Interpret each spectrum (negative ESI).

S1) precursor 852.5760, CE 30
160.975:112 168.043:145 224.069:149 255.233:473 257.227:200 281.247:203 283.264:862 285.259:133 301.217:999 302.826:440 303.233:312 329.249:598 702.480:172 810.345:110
Lipid PC 38:5 (C46H82NO8P, [M+HCOO]-); chains and positions are not fixed. This scan alone may not settle the call. tR 11.8 min.

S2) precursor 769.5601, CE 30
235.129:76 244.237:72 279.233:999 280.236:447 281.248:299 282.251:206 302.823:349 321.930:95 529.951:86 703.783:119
Likely the lipid PE 38:3 (C43H80NO8P, [M-H]-). The selected precursor is its M+1 isotope peak. tR 11.5 min.

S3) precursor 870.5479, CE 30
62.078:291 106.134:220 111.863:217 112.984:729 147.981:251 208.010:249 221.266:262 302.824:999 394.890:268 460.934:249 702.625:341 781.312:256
Tentative composition C46H81NO12P-. Another ion of the same compound would help confirm this. Much of the strong signal is not assigned to this ion. tR 11.6 min.

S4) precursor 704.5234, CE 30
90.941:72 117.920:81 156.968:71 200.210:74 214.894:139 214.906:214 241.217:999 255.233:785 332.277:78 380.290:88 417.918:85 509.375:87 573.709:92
Tentatively the lipid PE 33:0 (C38H76NO8P, [M-H]-). tR 11.7 min.

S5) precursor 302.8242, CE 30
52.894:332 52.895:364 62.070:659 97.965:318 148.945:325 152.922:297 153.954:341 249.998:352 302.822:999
Reads as inorganic or metal-containing ion. The spectrum may be mixed. tR 11.6 min.

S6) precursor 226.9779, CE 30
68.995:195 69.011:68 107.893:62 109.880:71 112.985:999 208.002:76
Reads as inorganic or metal-containing ion. tR 11.7 min.

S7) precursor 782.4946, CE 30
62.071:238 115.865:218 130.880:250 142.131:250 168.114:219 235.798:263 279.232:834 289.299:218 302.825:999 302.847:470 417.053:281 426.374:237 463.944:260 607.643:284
Tentative composition C40H74NNaO10P-. Another ion of the same compound would help confirm this. Much of the strong signal is not assigned to this ion. tR 11.6 min.

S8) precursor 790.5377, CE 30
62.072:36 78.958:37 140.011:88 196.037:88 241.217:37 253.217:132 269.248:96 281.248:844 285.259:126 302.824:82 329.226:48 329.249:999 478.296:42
Likely the lipid PE 38:3 (C43H80NO8P, [M+Na-2H]-). Another ion of the same compound would help confirm this. tR 11.6 min.

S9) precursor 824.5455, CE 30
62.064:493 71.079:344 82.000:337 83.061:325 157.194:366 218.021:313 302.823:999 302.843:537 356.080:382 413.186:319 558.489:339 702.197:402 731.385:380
Tentative composition C45H79NO10P-. This scan alone may not settle the call. Much of the strong signal is not assigned to this ion. tR 11.6 min.

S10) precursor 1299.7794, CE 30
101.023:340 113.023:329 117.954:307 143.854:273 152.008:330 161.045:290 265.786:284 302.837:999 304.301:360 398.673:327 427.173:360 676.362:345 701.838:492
Tentative composition C63H115N2O25-. Much of the strong signal is not assigned to this ion. tR 11.5 min.

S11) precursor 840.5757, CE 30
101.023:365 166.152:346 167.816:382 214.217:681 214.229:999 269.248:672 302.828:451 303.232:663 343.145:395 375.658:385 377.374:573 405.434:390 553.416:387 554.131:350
Tentative composition C46H83NO10P-. tR 11.8 min.

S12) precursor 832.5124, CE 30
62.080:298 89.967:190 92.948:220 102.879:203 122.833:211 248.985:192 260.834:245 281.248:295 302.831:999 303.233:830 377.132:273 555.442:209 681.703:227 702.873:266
Tentative composition C44H76NNaO10P-. Another ion of the same compound would help confirm this. Much of the strong signal is not assigned to this ion. tR 11.4 min.

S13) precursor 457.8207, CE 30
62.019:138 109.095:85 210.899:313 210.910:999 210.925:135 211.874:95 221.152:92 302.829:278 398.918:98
Reads as inorganic or metal-containing ion. tR 11.7 min.

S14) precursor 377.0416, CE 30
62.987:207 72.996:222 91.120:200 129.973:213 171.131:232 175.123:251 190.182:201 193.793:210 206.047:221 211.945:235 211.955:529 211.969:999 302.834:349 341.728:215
Reads as inorganic or metal-containing ion. tR 11.7 min.

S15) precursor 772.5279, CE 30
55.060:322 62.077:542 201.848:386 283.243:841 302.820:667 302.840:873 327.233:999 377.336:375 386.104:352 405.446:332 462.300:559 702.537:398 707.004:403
Lipid PE O-40:8 (C45H76NO7P, [M-H]-); chains and positions are not fixed. tR 11.8 min.

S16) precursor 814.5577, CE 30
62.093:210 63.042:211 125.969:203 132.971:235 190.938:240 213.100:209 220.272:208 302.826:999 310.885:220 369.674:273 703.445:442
Tentative composition C44H81NO10P-. Another ion of the same compound would help confirm this. Much of the strong signal is not assigned to this ion. tR 11.8 min.

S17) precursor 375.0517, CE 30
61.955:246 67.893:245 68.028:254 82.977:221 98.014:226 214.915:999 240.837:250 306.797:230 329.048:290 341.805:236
Reads as inorganic or metal-containing ion. tR 11.6 min.

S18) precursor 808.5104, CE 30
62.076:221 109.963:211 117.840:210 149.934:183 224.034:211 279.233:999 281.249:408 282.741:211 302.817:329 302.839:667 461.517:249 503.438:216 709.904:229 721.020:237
Composition C42H76NNaO10P-; not identified further. Another ion of the same compound would help confirm this. Much of the strong signal is not assigned to this ion. tR 11.6 min.

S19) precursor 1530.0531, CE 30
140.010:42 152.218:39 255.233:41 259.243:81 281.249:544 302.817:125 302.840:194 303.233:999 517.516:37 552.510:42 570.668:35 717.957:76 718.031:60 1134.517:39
Lipid PE 38:5 (C43H76NO8P, [2M-H]-); chains and positions are not fixed. Another ion of the same compound would help confirm this. tR 11.4 min.

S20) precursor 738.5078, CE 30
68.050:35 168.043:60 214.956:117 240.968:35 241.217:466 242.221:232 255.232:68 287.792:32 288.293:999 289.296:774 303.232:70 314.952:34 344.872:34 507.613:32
Composition C41H73NO8P-; not identified further. The spectrum may be mixed. tR 11.8 min.

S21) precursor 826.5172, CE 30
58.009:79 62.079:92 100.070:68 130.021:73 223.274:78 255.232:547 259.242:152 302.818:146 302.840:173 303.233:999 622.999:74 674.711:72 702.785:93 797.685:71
Tentatively the lipid PE 40:6 (C45H78NO8P, [M+Cl]-). Another ion of the same compound would help confirm this. The spectrum may be mixed. tR 11.6 min.

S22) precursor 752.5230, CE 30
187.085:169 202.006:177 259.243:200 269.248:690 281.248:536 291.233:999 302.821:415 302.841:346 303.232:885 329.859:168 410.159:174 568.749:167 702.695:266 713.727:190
Likely formula C42H76NO8P ([M-H]-, ion C42H75NO8P-). tR 11.8 min.

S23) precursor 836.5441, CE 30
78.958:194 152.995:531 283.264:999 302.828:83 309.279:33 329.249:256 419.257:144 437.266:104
Tentatively the lipid PS 40:5 (C46H80NO10P, [M-H]-). tR 11.7 min.

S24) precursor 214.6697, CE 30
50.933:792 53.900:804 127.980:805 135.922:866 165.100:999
Reads as inorganic or metal-containing ion. The spectrum may be mixed. tR 11.8 min.

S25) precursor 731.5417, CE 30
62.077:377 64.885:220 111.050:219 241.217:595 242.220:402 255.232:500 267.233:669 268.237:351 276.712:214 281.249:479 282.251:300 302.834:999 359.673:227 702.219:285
Tentative composition C40H77NO8P-. The selected precursor is its M+1 isotope peak. tR 11.8 min.

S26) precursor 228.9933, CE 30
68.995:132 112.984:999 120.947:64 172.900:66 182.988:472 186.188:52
Neutral losses: CH2O2 to 182.988. Tentative composition C4H3F6O4-. This scan alone may not settle the call. tR 11.8 min.

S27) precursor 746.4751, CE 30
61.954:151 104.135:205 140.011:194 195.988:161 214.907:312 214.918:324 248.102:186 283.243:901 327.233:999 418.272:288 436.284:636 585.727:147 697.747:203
Tentative formulas, best first: C44H64N3O7- (score 0.10, explains 56%). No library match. The spectrum may be mixed. tR 11.7 min.

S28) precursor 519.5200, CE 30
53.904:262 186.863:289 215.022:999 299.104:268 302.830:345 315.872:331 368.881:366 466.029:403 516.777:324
Reads as inorganic or metal-containing ion. tR 11.7 min.

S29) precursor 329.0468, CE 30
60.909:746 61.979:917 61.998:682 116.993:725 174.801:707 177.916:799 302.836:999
Reads as inorganic or metal-containing ion. tR 11.6 min.

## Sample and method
Acquired on: Thermo Q Exactive HF-X Orbitrap
Study design: Hep3B liver cells expressing wild type or I148M mutant PNPLA3 were grown with or without oleic acid to study effects on the cellular lipidome. The design crosses genotype with oleic acid supplementation, with three biological replicates and technical injections each.
Method: data-dependent MS2, negative mode
Run type: pooled QC
Sample: chromatography: Reversed phase; Thermo Accucore C30 (150 x 2.1mm,2.6um); material: Hep3B Cells
Study: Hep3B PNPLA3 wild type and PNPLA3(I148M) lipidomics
